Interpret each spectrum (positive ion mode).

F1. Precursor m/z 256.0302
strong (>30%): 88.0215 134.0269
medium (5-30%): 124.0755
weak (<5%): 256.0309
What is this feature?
Ion formula probably C7H14NO5S2+. A better scan would help confirm this. Estimated probability 0.84. Eluted at 3.9 min.
Annotated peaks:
- m/z 88.0215 C3H6NS+ loss of C4H8O5S
- m/z 124.0755 C7H10NO+ loss of H4O4S2
- m/z 134.0269 C4H8NO2S+ loss of C3H6O3S
- m/z 256.0309 C7H14NO5S2+ precursor

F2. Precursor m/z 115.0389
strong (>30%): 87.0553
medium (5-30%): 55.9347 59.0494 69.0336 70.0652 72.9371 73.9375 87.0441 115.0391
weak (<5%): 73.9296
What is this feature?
Precursor loses CO to 87.0441, CH2O2 to 69.0336. Small ions: 87.0441 C4H7O2+, 69.0336 C4H5O+, 59.0494 C3H7O+. Eluted at 3.9 min.

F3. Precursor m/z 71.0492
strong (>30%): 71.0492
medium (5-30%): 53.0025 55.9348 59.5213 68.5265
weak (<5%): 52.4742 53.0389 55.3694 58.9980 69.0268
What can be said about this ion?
Ion formula probably C4H7O+. A better scan would help confirm this. Eluted at 3.9 min.

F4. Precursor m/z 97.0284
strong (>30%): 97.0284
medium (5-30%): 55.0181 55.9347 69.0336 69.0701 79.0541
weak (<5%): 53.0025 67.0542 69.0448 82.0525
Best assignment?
Composition C5H5O2+; not identified further. Eluted at 3.9 min.

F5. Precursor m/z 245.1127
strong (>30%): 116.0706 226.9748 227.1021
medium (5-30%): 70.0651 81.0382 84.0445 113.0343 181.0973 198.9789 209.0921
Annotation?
Tentatively Glu-Pro, NC(CCC(=O)O)C(=O)N1CCCC1C(=O)O or a related isomer (C10H16N2O5, [M+H]+). Likely class: Carboxylic acids and derivatives. Estimated probability 0.60. Eluted at 3.9 min.
Candidates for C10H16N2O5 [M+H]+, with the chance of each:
- Glu-Pro, NC(CCC(=O)O)C(=O)N1CCCC1C(=O)O: 0.60
- not listed: 0.40
Annotated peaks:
- m/z 70.0651 C4H8N+ loss of C6H9NO5
- m/z 84.0445 C4H6NO+ loss of C6H11NO4
- m/z 113.0343 C4H5N2O2+ loss of C6H12O3
- m/z 116.0706 C5H10NO2+ loss of C5H7NO3
- m/z 181.0973 C9H13N2O2+ loss of CH2O2 + H2O
- m/z 209.0921 C10H13N2O3+ loss of 2 H2O
- m/z 227.1021 C10H15N2O4+ loss of H2O

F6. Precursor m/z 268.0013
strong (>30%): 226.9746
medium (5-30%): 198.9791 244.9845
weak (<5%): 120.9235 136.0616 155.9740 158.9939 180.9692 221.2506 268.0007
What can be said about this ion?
Likely inorganic or metal-containing ion. Estimated probability 0.80. Eluted at 3.9 min.

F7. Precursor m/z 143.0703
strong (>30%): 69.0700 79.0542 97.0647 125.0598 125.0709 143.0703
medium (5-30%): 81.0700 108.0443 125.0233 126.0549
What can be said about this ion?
Likely formula C7H10O3 ([M+H]+, ion C7H11O3+). Estimated probability 0.77. Eluted at 4.0 min.
Annotated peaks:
- m/z 69.0700 C5H9+ loss of C2H2O3
- m/z 79.0542 C6H7+ loss of CH2O2 + H2O
- m/z 81.0700 C6H9+ loss of CH2O3
- m/z 97.0647 C6H9O+ loss of CH2O2
- m/z 125.0598 C7H9O2+ loss of H2O
- m/z 143.0703 C7H11O3+ precursor

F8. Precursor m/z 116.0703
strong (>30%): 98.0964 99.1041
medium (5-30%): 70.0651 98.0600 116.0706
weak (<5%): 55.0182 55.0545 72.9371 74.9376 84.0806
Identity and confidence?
Likely formula C5H9NO2 ([M+H]+, ion C5H10NO2+). Eluted at 4.0 min.

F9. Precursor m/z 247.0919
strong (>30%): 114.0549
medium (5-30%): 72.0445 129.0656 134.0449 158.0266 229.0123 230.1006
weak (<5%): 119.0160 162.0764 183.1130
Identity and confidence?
Ranked ion formulas (unconfirmed): C9H15N2O6+ (score 0.55, explains 55%). If right, neutral C9H14N2O6, [M+H]+. If C9H15N2O6+: main product ions: 134.0449 C4H8NO4+, 129.0656 C5H9N2O2+, 114.0549 C5H8NO2+, 72.0445 C3H6NO+. Eluted at 4.0 min.

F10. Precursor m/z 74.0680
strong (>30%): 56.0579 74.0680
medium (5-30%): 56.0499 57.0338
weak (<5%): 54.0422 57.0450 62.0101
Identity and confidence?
Composition C4H9O+; not identified further. The selected precursor is its M+1 isotope peak. Eluted at 4.0 min.

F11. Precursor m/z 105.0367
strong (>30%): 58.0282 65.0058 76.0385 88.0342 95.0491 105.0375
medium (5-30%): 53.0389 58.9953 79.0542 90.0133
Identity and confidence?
Likely formula C4H8OS ([M+H]+, ion C4H9OS+). A better scan would help confirm this. Estimated probability 0.84. Eluted at 4.0 min.
Annotated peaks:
- m/z 53.0389 C4H5+ loss of H4OS
- m/z 58.9953 C2H3S+ loss of C2H6O
- m/z 65.0058 CH5OS+ loss of C3H4
- m/z 105.0375 C4H9OS+ precursor

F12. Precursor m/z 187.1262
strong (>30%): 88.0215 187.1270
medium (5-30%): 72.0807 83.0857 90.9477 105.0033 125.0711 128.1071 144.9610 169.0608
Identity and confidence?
Ion formula probably C9H19N2S+. Estimated probability 0.57. Eluted at 4.0 min.
Candidates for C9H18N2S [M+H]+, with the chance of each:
- 3-cyclohexyl-1,1-dimethylthiourea, CN(C)C(=S)NC1CCCCC1: 0.32
- not listed: 0.68
Annotated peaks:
- m/z 72.0807 C4H10N+ loss of C5H9NS
- m/z 83.0857 C6H11+ loss of C3H8N2S
- m/z 88.0215 C3H6NS+ loss of C6H13N
- m/z 187.1270 C9H19N2S+ precursor

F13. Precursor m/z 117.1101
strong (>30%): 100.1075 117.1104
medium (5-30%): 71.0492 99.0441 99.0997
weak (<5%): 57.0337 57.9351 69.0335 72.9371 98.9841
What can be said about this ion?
Ion formula probably C6H14NO+. The selected precursor is its M+1 isotope peak. Eluted at 4.0 min.

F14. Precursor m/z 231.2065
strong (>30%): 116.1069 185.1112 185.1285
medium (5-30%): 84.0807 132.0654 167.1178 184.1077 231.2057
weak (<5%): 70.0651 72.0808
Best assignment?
Ion formula probably C12H27N2O2+. This ion alone may not settle the call. Eluted at 4.0 min.

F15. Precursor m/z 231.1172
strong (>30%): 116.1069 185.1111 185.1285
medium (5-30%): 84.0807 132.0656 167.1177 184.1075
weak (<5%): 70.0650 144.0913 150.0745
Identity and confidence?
Ion formula probably C9H16N3O4+. The selected precursor is its M+1 isotope peak. Eluted at 4.0 min.

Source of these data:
Species: Homo sapiens
Method: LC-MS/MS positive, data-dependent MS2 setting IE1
Treatment: smokers
Material: urine
Dataset: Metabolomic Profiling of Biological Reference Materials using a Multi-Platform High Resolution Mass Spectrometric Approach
